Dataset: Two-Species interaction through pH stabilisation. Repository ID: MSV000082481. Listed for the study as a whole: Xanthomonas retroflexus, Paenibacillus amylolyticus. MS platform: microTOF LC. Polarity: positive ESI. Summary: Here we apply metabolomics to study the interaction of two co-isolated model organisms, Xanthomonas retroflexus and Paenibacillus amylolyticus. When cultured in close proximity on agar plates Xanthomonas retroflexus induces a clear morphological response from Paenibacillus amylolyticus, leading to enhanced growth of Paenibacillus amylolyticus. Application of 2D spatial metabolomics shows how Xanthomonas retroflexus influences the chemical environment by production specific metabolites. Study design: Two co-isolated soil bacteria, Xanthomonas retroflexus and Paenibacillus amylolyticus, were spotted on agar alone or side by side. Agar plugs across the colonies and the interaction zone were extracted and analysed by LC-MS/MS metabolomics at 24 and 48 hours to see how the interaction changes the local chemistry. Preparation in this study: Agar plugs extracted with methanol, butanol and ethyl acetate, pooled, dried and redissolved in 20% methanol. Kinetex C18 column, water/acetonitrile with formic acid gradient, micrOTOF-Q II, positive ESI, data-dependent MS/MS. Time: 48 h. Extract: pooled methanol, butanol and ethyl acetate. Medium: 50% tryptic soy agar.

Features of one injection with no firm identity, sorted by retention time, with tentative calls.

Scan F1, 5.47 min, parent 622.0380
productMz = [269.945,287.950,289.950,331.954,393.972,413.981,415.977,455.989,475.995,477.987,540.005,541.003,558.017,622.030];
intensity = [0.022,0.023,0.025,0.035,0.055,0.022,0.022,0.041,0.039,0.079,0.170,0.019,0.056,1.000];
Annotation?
Reads as inorganic or metal-containing ion. This scan alone may not settle the call. Confidence 0.78.

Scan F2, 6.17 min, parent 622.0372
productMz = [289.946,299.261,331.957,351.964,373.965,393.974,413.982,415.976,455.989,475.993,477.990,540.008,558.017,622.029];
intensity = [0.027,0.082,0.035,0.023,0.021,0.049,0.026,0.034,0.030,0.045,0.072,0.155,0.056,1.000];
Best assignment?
Reads as inorganic or metal-containing ion. This scan alone may not settle the call. Confidence 0.77.

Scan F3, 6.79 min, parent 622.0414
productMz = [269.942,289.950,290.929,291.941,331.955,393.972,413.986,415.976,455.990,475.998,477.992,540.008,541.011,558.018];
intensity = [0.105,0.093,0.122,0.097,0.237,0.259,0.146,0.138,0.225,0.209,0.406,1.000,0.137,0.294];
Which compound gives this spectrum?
Reads as inorganic or metal-containing ion. This scan alone may not settle the call. Confidence 0.77.

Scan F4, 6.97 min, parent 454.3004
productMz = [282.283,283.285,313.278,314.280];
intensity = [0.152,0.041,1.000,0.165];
label = ["C18H36NO+","","C19H37O3+",""]
What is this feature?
Probably LPE 16:0, C21H44NO7P, as [M+H]+. Confidence 0.84.

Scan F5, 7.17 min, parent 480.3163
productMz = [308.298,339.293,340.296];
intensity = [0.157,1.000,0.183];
label = ["C20H38NO+","C21H39O3+",""]
Annotation?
Tentatively the lipid LPE 18:1 (C23H46NO7P, [M+H]+). Confidence 0.62.

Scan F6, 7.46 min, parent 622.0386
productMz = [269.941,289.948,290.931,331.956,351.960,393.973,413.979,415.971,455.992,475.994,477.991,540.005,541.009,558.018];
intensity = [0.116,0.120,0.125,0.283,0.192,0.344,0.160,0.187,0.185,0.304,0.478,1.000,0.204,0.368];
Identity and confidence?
Reads as inorganic or metal-containing ion. This scan alone may not settle the call. Confidence 0.78.

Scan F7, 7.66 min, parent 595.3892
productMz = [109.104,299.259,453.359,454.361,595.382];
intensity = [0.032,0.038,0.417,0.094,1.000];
label = ["","C18H35O3+","","","C31H56NaO9+ precursor"]
What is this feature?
Best ion formula, uncertain: C31H56NaO9+. Another ion of the same compound would help confirm this. Confidence 0.64.

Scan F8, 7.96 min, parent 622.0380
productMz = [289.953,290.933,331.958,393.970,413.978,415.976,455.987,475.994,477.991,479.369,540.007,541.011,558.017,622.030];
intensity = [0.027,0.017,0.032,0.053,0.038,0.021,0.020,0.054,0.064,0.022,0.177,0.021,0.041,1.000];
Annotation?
Reads as inorganic or metal-containing ion. This scan alone may not settle the call. Confidence 0.78.

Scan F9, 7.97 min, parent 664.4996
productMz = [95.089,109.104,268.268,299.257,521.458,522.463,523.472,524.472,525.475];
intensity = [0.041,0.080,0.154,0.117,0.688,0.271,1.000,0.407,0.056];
label = ["","","","C18H35O3+","C33H61O4+","","C33H63O4+","",""]
What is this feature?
Probably PE 30:0, C35H70NO8P, as [M+H]+. This scan alone may not settle the call. Confidence 0.75.

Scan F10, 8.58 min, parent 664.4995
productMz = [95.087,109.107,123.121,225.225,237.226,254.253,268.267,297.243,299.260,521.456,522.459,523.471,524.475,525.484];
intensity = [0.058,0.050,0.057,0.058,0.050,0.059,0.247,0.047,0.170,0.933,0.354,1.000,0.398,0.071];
label = ["C7H11+","","","C15H29O+","","","C17H34NO+","C18H33O3+","C18H35O3+","","","C33H63O4+","",""]
Best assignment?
Best ion formula, uncertain: C35H71NO8P+. This scan alone may not settle the call. Confidence 0.78.

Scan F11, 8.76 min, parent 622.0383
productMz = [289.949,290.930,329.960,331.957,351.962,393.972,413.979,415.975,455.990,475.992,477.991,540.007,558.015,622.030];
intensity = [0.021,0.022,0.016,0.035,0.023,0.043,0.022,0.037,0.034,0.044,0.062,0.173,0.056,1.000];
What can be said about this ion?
Reads as inorganic or metal-containing ion. This scan alone may not settle the call. Confidence 0.78.

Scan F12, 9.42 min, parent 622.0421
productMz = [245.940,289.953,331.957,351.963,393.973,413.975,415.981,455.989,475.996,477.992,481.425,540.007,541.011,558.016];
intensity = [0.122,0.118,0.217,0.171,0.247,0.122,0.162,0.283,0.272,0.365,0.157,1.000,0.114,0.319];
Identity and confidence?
Reads as inorganic or metal-containing ion. This scan alone may not settle the call. Confidence 0.78.

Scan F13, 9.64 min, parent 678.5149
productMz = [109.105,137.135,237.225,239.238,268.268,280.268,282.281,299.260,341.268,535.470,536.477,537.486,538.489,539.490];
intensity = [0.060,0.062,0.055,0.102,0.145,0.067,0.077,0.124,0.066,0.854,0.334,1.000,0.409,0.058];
label = ["","C10H17+","C16H29O+","C16H31O+","C17H34NO+","C18H34NO+","C18H36NO+","C18H35O3+","C20H37O4+","","","","",""]
Which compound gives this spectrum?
Best ion formula, uncertain: C36H73NO8P+. This scan alone may not settle the call. Confidence 0.79.

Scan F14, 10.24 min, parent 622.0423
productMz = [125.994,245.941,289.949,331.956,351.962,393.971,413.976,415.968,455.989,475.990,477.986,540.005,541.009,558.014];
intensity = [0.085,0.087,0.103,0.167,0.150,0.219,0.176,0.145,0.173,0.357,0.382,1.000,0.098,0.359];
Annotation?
Reads as inorganic or metal-containing ion. This scan alone may not settle the call. Confidence 0.78.

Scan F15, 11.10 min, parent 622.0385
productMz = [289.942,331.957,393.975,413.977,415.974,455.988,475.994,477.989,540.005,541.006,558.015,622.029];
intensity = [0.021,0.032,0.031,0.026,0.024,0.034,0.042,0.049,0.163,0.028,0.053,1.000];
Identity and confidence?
Reads as inorganic or metal-containing ion. This scan alone may not settle the call. Confidence 0.78.

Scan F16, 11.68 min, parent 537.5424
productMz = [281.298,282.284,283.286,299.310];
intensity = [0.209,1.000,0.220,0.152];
label = ["C18H37N2+","C18H36NO+","","C18H39N2O+"]
Which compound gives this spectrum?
Likely N-[2-(hexadecanoylamino)ethyl]hexadecanamide, CCCCCCCCCCCCCCCC(=O)NCCNC(=O)CCCCCCCCCCCCCCC or a close isomer (C34H68N2O2, [M+H]+). Class: Fatty Acyls. Confidence 0.72.
Possible structures for C34H68N2O2 [M+H]+ (probability): N-[2-(hexadecanoylamino)ethyl]hexadecanamide, CCCCCCCCCCCCCCCC(=O)NCCNC(=O)CCCCCCCCCCCCCCC, p=72%; something else, p=28%

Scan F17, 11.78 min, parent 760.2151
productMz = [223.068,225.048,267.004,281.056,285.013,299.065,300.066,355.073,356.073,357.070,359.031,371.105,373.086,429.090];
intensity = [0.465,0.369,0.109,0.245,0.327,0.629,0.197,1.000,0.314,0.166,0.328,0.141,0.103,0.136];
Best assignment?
Reads as siloxane background ion. Confidence 0.95.

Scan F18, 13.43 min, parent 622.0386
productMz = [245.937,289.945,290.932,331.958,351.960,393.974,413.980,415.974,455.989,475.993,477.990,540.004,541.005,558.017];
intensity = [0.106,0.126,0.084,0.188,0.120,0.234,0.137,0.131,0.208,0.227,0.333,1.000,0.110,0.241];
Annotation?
Reads as inorganic or metal-containing ion. This scan alone may not settle the call. Confidence 0.77.

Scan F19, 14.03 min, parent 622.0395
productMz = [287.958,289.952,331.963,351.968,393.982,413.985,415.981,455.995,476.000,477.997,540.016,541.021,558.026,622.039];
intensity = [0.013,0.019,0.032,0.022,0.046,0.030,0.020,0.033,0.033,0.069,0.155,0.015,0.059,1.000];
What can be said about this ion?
Reads as inorganic or metal-containing ion. Confidence 0.80.
